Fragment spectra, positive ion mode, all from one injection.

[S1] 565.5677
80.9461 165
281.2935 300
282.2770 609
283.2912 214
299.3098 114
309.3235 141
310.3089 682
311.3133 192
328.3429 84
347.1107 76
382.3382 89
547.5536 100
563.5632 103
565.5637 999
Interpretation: [M+H]+ of C36H72N2O2; a weak lead is N-[2-(hexadecanoylamino)ethyl]octadecanamide, CCCCCCCCCCCCCCCCCC(=O)NCCNC(=O)CCCCCCCCCCCCCCC or something close to it. A better scan would help confirm this. Eluted at 12.1 min.
Possible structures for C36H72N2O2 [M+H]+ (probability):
N-[2-(hexadecanoylamino)ethyl]octadecanamide, CCCCCCCCCCCCCCCCCC(=O)NCCNC(=O)CCCCCCCCCCCCCCC, p=67%
none of these, p=33%
Peak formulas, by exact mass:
565.5637 = C36H73N2O2+ precursor
547.5536 = C36H71N2O+
310.3089 = C20H40NO+
309.3235 = C20H41N2+
282.2770 = C18H36NO+
281.2935 = C18H37N2+

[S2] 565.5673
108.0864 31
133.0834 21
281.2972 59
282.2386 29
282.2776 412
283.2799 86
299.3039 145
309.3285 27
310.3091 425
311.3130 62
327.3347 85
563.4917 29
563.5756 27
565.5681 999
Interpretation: Ranked ion formulas (unconfirmed): C36H73N2O2+, score 0.37. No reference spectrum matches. Eluted at 12.1 min.

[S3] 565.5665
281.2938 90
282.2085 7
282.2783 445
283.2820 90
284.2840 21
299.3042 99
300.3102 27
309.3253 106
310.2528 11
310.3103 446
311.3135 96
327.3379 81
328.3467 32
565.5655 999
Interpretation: Composition C36H73N2O2+; not identified further. A better scan would help confirm this. Eluted at 12.2 min.
Peak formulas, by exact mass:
565.5655 = C36H73N2O2+ precursor
309.3253 = C20H41N2+
299.3042 = C18H39N2O+
282.2783 = C18H36NO+
281.2938 = C18H37N2+

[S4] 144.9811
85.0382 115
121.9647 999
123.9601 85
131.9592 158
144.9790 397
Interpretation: Reads as inorganic or metal-containing ion. Eluted at 12.4 min.

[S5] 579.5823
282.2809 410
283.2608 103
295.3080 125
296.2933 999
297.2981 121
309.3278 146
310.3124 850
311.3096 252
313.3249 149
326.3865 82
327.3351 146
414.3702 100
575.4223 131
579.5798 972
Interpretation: Tentative composition C37H75N2O2+. Eluted at 12.5 min.

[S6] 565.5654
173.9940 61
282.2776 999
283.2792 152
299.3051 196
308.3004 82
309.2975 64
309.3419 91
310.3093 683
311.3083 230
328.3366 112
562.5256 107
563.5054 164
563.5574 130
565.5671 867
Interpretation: Ranked ion formulas (unconfirmed): C36H73N2O2+, score 0.16. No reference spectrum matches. Eluted at 12.7 min.

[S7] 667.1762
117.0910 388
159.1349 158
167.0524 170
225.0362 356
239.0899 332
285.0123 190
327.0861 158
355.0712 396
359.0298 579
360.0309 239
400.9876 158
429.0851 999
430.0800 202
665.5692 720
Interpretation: Reads as siloxane background ion. A better scan would help confirm this. Eluted at 12.8 min.

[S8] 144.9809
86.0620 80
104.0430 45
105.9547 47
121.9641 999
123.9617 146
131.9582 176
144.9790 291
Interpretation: Reads as inorganic or metal-containing ion. Eluted at 12.8 min.

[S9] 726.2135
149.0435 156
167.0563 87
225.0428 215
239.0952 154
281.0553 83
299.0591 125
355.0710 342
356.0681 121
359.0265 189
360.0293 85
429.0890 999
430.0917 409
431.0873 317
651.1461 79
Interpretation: Reads as siloxane background ion. Eluted at 12.8 min.

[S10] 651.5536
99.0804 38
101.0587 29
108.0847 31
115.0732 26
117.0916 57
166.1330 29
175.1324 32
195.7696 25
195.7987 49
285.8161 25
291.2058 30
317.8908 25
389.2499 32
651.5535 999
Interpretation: No formula scored well. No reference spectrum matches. Eluted at 12.8 min.

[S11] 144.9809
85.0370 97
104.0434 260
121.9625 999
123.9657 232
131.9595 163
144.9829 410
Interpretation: Reads as inorganic or metal-containing ion. A better scan would help confirm this. Eluted at 12.8 min.

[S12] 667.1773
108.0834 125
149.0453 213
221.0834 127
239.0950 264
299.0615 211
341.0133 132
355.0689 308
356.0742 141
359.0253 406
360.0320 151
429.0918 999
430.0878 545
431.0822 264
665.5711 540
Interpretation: Reads as siloxane background ion. A better scan would help confirm this. Eluted at 12.8 min.

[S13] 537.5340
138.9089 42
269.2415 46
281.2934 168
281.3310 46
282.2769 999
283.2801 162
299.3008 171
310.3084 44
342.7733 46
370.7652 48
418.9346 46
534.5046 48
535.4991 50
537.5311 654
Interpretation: [M+H]+ of C34H68N2O2; a weak lead is N-[2-(hexadecanoylamino)ethyl]hexadecanamide, CCCCCCCCCCCCCCCC(=O)NCCNC(=O)CCCCCCCCCCCCCCC or something close to it. Likely class: Fatty Acyls. A better scan would help confirm this. Eluted at 13.0 min.
Possible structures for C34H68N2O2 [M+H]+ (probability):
N-[2-(hexadecanoylamino)ethyl]hexadecanamide, CCCCCCCCCCCCCCCC(=O)NCCNC(=O)CCCCCCCCCCCCCCC, p=68%
2-hexyl-N-[2-(2-hexyldecanoylamino)ethyl]decanamide, CCCCCCCCC(CCCCCC)C(=O)NCCNC(=O)C(CCCCCC)CCCCCCCC, p=4%
none of these, p=28%
Peak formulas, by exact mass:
537.5311 = C34H69N2O2+ precursor
310.3084 = C20H40NO+
282.2769 = C18H36NO+
281.2934 = C18H37N2+

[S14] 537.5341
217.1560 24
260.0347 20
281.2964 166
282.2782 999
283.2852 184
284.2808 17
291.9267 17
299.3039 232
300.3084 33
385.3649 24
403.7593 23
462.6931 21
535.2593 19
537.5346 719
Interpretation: [M+H]+ of C34H68N2O2; a weak lead is N-[2-(hexadecanoylamino)ethyl]hexadecanamide, CCCCCCCCCCCCCCCC(=O)NCCNC(=O)CCCCCCCCCCCCCCC or something close to it. Likely class: Fatty Acyls. A better scan would help confirm this. Eluted at 13.1 min.
Possible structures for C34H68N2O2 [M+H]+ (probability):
N-[2-(hexadecanoylamino)ethyl]hexadecanamide, CCCCCCCCCCCCCCCC(=O)NCCNC(=O)CCCCCCCCCCCCCCC, p=68%
2-hexyl-N-[2-(2-hexyldecanoylamino)ethyl]decanamide, CCCCCCCCC(CCCCCC)C(=O)NCCNC(=O)C(CCCCCC)CCCCCCCC, p=4%
none of these, p=28%
Peak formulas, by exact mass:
537.5346 = C34H69N2O2+ precursor
299.3039 = C18H39N2O+
282.2782 = C18H36NO+

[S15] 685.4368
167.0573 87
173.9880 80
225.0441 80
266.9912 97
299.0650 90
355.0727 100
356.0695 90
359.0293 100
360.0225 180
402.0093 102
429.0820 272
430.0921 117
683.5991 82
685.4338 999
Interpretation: Tentative composition C42H63NaO4P+. Another ion of the same compound would help confirm this. Eluted at 13.1 min.

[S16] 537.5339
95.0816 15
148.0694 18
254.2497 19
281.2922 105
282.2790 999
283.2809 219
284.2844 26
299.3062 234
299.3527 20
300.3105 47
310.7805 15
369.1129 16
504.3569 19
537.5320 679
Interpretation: Composition C34H69N2O2+; not identified further. A better scan would help confirm this. Eluted at 13.1 min.

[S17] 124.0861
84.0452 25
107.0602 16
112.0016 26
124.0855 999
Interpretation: Reads as inorganic or metal-containing ion. A better scan would help confirm this. Eluted at 13.1 min.

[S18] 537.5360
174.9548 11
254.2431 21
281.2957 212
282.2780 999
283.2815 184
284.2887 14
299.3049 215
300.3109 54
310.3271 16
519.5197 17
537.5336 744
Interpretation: [M+H]+ of C34H68N2O2; a weak lead is N-[2-(hexadecanoylamino)ethyl]hexadecanamide, CCCCCCCCCCCCCCCC(=O)NCCNC(=O)CCCCCCCCCCCCCCC or something close to it. Likely class: Fatty Acyls. Eluted at 13.1 min.
Possible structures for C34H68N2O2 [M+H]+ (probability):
N-[2-(hexadecanoylamino)ethyl]hexadecanamide, CCCCCCCCCCCCCCCC(=O)NCCNC(=O)CCCCCCCCCCCCCCC, p=55%
none of these, p=45%
Peak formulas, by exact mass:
537.5336 = C34H69N2O2+ precursor
299.3049 = C18H39N2O+
282.2780 = C18H36NO+

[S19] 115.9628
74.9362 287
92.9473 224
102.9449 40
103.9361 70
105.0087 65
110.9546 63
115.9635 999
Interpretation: Reads as inorganic or metal-containing ion. A better scan would help confirm this. Eluted at 13.1 min.

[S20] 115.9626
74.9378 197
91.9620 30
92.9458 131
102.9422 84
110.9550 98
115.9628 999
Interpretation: Reads as inorganic or metal-containing ion. A better scan would help confirm this. Eluted at 13.2 min.

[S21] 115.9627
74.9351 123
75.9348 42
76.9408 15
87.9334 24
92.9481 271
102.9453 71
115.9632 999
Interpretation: Reads as inorganic or metal-containing ion. A better scan would help confirm this. Eluted at 13.2 min.

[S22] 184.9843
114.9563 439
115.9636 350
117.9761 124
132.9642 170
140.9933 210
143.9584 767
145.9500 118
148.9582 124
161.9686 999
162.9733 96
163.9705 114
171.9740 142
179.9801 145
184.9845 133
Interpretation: Reads as inorganic or metal-containing ion. Eluted at 13.2 min.

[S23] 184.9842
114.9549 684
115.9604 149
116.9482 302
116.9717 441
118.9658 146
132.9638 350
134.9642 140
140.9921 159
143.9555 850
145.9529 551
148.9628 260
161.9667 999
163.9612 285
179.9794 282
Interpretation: Reads as inorganic or metal-containing ion. Eluted at 13.2 min.

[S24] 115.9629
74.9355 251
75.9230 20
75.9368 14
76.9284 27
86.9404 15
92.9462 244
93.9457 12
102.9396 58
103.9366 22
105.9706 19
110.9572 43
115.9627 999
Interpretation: Reads as inorganic or metal-containing ion. A better scan would help confirm this. Eluted at 13.2 min.

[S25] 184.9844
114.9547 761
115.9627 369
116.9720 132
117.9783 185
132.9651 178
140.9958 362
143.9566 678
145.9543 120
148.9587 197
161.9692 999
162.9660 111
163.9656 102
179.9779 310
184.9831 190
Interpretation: Reads as inorganic or metal-containing ion. Eluted at 13.2 min.

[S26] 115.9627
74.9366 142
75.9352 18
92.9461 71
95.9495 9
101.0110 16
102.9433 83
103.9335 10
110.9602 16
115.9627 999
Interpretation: Reads as inorganic or metal-containing ion. A better scan would help confirm this. Eluted at 13.2 min.

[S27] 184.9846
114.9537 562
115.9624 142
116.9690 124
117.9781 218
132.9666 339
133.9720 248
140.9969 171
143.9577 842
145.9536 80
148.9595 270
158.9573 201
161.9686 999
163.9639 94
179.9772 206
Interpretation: Reads as inorganic or metal-containing ion. Eluted at 13.2 min.

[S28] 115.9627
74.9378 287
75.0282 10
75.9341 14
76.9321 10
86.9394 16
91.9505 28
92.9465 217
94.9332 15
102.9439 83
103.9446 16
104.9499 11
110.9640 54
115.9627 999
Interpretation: Reads as inorganic or metal-containing ion. A better scan would help confirm this. Eluted at 13.3 min.

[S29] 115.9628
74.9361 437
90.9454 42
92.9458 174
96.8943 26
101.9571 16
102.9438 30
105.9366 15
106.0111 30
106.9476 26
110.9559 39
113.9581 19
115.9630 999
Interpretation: Reads as inorganic or metal-containing ion. A better scan would help confirm this. Eluted at 13.3 min.

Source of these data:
MS platform: maXis
Sample metadata: method: maXis; material: tiliroside; run type: standard
Study: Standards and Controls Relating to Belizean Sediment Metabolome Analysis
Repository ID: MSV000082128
